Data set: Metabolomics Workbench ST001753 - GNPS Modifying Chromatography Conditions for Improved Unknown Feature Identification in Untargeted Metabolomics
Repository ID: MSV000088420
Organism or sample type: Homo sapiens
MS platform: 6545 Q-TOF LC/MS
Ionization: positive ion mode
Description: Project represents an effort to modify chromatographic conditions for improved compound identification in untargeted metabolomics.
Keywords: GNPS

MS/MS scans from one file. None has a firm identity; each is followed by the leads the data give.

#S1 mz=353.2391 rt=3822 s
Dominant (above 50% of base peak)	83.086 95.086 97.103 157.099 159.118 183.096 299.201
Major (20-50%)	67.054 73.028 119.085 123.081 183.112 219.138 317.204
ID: By mass alone: 119.085 C9H11+, 95.086 C7H11+, 73.028 C3H5O2+, 67.054 C5H7+.

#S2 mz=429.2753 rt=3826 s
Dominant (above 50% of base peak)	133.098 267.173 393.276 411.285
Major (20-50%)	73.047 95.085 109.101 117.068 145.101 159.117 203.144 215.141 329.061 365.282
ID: By mass alone: 145.101 C11H13+, 109.101 C8H13+, 95.085 C7H11+.

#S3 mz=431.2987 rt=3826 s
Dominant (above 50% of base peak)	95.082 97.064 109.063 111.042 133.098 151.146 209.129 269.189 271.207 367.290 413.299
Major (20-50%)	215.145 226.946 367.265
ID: Unassigned.

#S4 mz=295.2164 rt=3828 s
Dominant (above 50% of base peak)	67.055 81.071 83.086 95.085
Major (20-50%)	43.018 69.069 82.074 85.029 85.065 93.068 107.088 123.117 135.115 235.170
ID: By mass alone: 123.117 C9H15+, 85.065 C5H9O+, 69.069 C5H9+, 43.018 C2H3O+.

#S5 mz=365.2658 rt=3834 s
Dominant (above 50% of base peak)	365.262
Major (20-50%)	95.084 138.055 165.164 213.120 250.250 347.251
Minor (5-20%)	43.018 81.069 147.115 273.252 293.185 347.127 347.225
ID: By mass alone: 138.055 C7H8NO2+, 81.069 C6H9+, 43.018 C2H3O+.

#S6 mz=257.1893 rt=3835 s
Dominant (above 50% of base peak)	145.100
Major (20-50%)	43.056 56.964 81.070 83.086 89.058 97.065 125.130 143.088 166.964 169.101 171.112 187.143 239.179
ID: Ion formula probably C18H25O+.

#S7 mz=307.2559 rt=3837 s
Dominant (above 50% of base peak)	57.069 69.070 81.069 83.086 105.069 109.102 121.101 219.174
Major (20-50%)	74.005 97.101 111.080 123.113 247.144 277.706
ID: By mass alone: 97.101 C7H13+, 83.086 C6H11+, 81.069 C6H9+, 69.070 C5H9+, 57.069 C4H9+.

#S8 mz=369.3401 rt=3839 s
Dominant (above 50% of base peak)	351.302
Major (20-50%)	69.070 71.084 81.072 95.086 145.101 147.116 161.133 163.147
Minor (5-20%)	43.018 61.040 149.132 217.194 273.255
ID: By mass alone: 149.132 C11H17+, 147.116 C11H15+, 145.101 C11H13+, 95.086 C7H11+, 43.018 C2H3O+.

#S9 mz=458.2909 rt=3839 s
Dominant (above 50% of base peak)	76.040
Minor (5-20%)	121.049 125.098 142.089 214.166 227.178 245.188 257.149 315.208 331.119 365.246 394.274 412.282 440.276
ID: Mass differences fit CH2O2 + H2O to 394.274. By mass alone: 121.049 C4H9O4+.

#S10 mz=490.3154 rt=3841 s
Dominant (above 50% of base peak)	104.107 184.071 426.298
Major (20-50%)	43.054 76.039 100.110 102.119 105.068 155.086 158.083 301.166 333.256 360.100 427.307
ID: By mass alone: 104.107 C5H14NO+, 76.039 C2H6NO2+, 43.054 C3H7+. Possible markers: 104.107 (choline).

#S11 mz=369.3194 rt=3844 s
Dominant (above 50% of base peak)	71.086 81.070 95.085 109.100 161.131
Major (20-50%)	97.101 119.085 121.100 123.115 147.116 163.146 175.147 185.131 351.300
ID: By mass alone: 119.085 C9H11+, 97.101 C7H13+, 95.085 C7H11+, 81.070 C6H9+, 71.086 C5H11+.

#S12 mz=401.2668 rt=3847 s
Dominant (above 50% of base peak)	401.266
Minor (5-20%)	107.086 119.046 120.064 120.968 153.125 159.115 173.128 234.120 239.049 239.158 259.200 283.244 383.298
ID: By mass alone: 173.128 C8H17N2O2+, 107.086 C8H11+.

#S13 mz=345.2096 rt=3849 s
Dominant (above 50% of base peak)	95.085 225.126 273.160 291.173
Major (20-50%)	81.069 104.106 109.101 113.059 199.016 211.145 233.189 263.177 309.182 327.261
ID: By mass alone: 109.101 C8H13+, 95.085 C7H11+.

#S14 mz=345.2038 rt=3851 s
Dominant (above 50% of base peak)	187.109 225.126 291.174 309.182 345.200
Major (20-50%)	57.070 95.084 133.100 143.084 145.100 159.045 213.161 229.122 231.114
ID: Mass differences fit 2 H2O to 309.182, C5H8O4 to 213.161. By mass alone: 57.070 C4H9+.

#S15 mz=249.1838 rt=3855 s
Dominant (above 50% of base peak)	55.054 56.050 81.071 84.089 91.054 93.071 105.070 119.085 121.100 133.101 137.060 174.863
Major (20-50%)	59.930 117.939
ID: By mass alone: 133.101 C10H13+, 119.085 C9H11+, 105.070 C8H9+, 91.054 C7H7+, 55.054 C4H7+. Possible markers: 91.054 (benzyl or tropylium).

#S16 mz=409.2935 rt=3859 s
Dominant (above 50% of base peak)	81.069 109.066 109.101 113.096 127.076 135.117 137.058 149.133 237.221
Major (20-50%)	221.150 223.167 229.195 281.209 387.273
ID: By mass alone: 135.117 C10H15+, 113.096 C7H13O+, 109.101 C8H13+.

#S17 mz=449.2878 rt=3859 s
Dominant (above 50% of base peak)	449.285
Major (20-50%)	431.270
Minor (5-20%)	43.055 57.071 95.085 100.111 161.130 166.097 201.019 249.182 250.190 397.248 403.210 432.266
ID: By mass alone: 166.097 C8H12N3O+, 95.085 C7H11+.

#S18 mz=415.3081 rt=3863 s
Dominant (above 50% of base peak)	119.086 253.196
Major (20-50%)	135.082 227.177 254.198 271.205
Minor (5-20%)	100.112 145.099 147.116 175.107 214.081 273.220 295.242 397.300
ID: By mass alone: 147.116 C11H15+, 119.086 C9H11+, 100.112 C6H14N+.

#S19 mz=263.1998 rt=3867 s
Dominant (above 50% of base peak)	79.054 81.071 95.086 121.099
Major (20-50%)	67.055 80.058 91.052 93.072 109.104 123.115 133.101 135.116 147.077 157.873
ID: Ion formula probably C17H27O2+.

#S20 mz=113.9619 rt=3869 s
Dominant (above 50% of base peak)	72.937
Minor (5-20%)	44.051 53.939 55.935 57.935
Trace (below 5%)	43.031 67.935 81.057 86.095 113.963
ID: Likely inorganic or metal-containing ion. Estimated probability 0.80.

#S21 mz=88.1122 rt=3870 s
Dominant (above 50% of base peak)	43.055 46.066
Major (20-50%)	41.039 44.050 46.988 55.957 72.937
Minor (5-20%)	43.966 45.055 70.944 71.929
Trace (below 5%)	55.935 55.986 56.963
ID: C5H14N+; most likely C5H13N as [M+H]+. No structure assigned. Class: Organonitrogen compounds. Estimated probability 0.73.
Peaks:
41.039: C3H5+ (loss of C2H9N)
43.055: C3H7+ (loss of C2H7N)
44.050: C2H6N+ (loss of C3H8)
46.066: C2H8N+ (loss of C3H6)
Chance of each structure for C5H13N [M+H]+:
N-ethylpropan-2-amine, CCNC(C)C 0.06
N,N-dimethylpropan-1-amine, CCCN(C)C 0.05
not listed 0.89

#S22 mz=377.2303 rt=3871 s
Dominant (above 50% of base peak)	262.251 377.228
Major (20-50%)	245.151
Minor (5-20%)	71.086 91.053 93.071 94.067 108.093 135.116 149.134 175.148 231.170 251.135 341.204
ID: Not annotated.

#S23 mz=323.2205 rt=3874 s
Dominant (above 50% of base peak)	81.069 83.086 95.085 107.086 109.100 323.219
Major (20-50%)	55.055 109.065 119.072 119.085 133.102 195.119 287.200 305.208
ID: Ion formula probably C17H32NaO4+. The call may need more than this one scan. Estimated probability 0.64.
Peaks:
55.055: C4H7+
81.069: C6H9+
83.086: C6H11+
95.085: C7H11+
107.086: C8H11+
109.065: C7H9O+
119.085: C9H11+
133.102: C10H13+
305.208: C17H30NaO3+ (loss of H2O)
323.219: C17H32NaO4+ precursor

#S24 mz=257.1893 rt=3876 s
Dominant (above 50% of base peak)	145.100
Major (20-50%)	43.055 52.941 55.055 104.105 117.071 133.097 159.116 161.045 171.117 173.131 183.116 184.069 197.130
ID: Unassigned.

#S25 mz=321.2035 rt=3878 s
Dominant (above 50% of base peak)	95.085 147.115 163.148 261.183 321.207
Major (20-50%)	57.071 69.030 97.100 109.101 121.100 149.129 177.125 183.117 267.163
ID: Ion formula probably C17H30NaO4+. Estimated probability 0.58.
Peaks:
57.071: C4H9+
69.030: C2H6NaO+
95.085: C7H11+
109.101: C8H13+
163.148: C12H19+
177.125: C10H18NaO+
183.117: C14H15+
261.183: C15H26NaO2+ (loss of C2H4O2)

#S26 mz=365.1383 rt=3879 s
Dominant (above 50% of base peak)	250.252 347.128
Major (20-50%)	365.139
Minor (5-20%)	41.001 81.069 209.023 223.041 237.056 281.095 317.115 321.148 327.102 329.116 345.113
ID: C22H21O5+; most likely C22H20O5 as [M+H]+. No structure assigned. Estimated probability 0.76.
Peaks:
81.069: C6H9+
321.148: C21H21O3+ (loss of CO2)
329.116: C22H17O3+ (loss of 2 H2O)
347.128: C22H19O4+ (loss of H2O)
365.139: C22H21O5+ precursor

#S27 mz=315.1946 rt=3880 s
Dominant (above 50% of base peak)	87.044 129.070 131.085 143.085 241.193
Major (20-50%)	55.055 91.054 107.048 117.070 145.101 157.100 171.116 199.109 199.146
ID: Mass differences fit C2H2O3 to 241.193. By mass alone: 145.101 C11H13+, 143.085 C11H11+, 131.085 C10H11+, 129.070 C10H9+, 117.070 C9H9+, 91.054 C7H7+, 87.044 C4H7O2+, 55.055 C4H7+. Possible markers: 91.054 (benzyl or tropylium).

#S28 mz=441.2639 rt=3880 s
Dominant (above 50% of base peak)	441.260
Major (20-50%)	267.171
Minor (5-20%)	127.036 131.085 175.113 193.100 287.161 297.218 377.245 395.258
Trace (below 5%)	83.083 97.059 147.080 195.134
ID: Mass differences fit CH2O2 to 395.258.

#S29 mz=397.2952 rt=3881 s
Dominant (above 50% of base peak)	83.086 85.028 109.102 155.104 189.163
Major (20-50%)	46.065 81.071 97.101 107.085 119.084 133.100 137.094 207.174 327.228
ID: Ion formula probably C23H41O5+.
